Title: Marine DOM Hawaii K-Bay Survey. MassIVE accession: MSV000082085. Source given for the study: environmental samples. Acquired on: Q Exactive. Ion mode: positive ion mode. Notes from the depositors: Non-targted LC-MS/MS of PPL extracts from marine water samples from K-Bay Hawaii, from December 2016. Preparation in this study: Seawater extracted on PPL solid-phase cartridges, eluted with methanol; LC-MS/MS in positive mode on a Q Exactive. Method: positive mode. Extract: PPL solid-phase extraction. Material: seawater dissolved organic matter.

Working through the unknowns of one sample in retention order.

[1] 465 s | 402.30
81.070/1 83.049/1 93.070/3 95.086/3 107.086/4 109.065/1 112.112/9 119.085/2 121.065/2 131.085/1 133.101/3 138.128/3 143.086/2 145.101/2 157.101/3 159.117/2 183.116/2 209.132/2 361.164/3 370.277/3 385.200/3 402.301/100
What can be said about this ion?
Low-mass fragments fit 159.117 C12H15+, 157.101 C12H13+, 145.101 C11H13+, 143.086 C11H11+, 138.128 C9H16N+, 133.101 C10H13+, 131.085 C10H11+, 119.085 C9H11+, 112.112 C7H14N+, 107.086 C8H11+, 95.086 C7H11+, 93.070 C7H9+, 81.070 C6H9+. No confident formula. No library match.

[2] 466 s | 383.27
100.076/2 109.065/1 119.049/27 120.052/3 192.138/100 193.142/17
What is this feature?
Possibly a dimer of the ion at 192.138. No confident formula. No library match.

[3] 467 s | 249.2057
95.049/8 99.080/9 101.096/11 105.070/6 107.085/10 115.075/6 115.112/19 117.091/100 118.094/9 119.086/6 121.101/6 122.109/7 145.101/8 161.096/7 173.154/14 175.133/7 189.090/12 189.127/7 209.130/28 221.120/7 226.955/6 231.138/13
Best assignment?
No confident formula. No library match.

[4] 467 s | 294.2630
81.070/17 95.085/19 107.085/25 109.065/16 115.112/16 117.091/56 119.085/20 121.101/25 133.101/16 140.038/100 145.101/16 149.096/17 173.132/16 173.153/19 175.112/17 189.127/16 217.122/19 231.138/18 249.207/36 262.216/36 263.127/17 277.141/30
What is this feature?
Low-mass fragments fit 81.070 C6H9+. No confident formula. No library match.

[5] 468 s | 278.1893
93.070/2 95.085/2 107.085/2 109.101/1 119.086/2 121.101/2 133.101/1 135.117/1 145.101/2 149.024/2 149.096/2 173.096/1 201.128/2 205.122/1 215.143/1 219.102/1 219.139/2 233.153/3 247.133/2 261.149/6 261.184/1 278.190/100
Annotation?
Low-mass fragments fit 145.101 C11H13+, 135.117 C10H15+, 133.101 C10H13+, 121.101 C9H13+, 119.086 C9H11+, 109.101 C8H13+, 107.085 C8H11+, 95.085 C7H11+, 93.070 C7H9+. No confident formula. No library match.

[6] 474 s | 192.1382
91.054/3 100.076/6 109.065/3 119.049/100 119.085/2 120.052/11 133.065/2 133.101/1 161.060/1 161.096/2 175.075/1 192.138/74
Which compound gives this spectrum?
No confident formula. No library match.

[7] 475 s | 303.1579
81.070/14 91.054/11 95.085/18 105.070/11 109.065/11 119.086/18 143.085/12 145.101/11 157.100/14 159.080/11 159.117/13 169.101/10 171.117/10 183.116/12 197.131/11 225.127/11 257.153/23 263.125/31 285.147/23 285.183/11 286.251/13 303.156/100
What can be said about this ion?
Low-mass fragments fit 171.117 C13H15+, 169.101 C13H13+, 159.117 C12H15+, 119.086 C9H11+, 105.070 C8H9+, 95.085 C7H11+, 91.054 C7H7+, 81.070 C6H9+. No confident formula. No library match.

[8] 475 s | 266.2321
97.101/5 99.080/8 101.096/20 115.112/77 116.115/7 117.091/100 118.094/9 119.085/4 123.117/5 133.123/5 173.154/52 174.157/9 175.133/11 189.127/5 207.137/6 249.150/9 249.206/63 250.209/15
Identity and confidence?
No confident formula. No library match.

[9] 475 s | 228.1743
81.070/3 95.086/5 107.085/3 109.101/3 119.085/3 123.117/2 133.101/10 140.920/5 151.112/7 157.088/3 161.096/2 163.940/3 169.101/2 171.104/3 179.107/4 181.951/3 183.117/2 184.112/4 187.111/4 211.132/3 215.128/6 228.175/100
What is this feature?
Low-mass fragments fit 169.101 C13H13+, 133.101 C10H13+, 123.117 C9H15+, 119.085 C9H11+, 109.101 C8H13+, 107.085 C8H11+, 95.086 C7H11+, 81.070 C6H9+. No confident formula. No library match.

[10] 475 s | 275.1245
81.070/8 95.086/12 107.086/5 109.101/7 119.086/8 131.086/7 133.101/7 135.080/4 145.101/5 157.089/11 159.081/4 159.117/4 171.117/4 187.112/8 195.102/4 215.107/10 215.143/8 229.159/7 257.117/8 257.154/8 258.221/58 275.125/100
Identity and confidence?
Low-mass fragments fit 159.117 C12H15+, 145.101 C11H13+, 133.101 C10H13+, 131.086 C10H11+, 119.086 C9H11+, 109.101 C8H13+, 107.086 C8H11+, 95.086 C7H11+, 81.070 C6H9+. No confident formula. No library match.

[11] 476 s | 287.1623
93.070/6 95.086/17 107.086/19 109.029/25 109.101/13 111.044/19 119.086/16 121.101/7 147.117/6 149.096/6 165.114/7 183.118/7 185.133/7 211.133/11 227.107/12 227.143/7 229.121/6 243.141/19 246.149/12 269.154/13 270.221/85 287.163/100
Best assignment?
Low-mass fragments fit 147.117 C11H15+, 121.101 C9H13+, 119.086 C9H11+, 109.101 C8H13+, 107.086 C8H11+, 95.086 C7H11+, 93.070 C7H9+. No confident formula. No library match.

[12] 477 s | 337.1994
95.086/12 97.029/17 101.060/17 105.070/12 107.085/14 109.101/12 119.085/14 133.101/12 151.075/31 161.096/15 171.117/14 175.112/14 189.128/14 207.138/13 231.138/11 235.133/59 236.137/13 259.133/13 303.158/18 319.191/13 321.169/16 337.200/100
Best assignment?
Low-mass fragments fit 171.117 C13H15+, 133.101 C10H13+, 119.085 C9H11+, 109.101 C8H13+, 107.085 C8H11+, 105.070 C8H9+, 95.086 C7H11+. No confident formula. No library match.

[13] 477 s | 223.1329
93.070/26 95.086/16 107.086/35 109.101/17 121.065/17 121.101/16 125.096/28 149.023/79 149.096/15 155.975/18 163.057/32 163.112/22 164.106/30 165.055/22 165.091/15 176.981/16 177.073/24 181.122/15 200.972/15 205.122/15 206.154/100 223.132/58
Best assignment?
Low-mass fragments fit 121.101 C9H13+, 109.101 C8H13+, 107.086 C8H11+, 95.086 C7H11+, 93.070 C7H9+. No confident formula. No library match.

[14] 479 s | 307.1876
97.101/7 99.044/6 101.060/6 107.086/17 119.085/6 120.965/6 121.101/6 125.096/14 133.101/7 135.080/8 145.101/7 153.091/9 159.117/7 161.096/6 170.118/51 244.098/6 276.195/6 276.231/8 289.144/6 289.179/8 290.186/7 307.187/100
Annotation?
Low-mass fragments fit 121.101 C9H13+, 107.086 C8H11+, 97.101 C7H13+. No confident formula. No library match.

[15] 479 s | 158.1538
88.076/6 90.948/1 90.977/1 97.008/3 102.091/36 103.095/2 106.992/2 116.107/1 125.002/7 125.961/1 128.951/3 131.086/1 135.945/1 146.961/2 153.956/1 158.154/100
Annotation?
Low-mass fragments fit 88.076 C4H10NO+. No confident formula. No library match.

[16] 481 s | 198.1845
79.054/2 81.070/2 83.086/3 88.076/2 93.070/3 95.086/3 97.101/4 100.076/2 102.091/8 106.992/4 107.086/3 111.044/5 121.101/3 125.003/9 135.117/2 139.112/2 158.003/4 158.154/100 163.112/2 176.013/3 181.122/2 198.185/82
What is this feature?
No confident formula. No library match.

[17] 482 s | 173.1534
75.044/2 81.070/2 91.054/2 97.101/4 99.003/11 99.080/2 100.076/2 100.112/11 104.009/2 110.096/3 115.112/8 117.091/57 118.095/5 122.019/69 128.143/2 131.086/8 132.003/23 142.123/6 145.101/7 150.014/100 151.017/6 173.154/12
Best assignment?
Low-mass fragments fit 100.112 C6H14N+. No confident formula. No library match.

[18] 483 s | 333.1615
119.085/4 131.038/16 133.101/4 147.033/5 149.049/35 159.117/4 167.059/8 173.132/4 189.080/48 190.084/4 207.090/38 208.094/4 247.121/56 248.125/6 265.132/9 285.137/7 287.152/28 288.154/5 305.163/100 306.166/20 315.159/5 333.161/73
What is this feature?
Likely metal adduct ion.

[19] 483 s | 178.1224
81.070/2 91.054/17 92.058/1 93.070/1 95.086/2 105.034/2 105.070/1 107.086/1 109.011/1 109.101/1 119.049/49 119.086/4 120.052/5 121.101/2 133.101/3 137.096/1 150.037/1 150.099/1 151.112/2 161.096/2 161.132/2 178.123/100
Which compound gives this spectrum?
Low-mass fragments fit 133.101 C10H13+, 119.086 C9H11+, 91.054 C7H7+. No confident formula. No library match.

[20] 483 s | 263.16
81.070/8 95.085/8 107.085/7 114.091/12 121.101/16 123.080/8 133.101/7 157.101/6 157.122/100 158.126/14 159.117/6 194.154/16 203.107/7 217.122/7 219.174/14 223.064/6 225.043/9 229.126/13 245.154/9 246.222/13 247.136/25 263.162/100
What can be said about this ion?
Low-mass fragments fit 157.101 C12H13+, 121.101 C9H13+, 107.085 C8H11+, 95.085 C7H11+, 81.070 C6H9+. No confident formula. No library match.

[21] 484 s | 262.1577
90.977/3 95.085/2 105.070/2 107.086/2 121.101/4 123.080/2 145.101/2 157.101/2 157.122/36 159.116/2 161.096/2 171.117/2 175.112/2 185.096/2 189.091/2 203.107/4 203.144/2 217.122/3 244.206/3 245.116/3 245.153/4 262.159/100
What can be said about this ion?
Low-mass fragments fit 171.117 C13H15+, 159.116 C12H15+, 157.101 C12H13+, 145.101 C11H13+, 121.101 C9H13+, 105.070 C8H9+, 95.085 C7H11+. No confident formula. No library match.

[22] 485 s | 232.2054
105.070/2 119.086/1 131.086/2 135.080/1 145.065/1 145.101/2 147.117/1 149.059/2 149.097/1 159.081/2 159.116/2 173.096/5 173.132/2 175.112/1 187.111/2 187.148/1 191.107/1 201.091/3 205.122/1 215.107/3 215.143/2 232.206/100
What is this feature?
Low-mass fragments fit 173.132 C13H17+, 159.116 C12H15+, 147.117 C11H15+, 145.101 C11H13+, 131.086 C10H11+, 119.086 C9H11+, 105.070 C8H9+. No confident formula. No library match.
